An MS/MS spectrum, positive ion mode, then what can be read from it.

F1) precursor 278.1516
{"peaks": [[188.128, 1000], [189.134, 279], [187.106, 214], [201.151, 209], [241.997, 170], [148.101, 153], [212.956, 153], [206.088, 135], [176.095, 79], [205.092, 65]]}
Formula candidates: C12H25NO4P+, score 0.13. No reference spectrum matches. Retention 135 s.

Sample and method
Organism: Homo sapiens
Instrument: maXis
Preparation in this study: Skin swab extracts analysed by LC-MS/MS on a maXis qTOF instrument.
Material: skin swab extract
Study: skin swabs
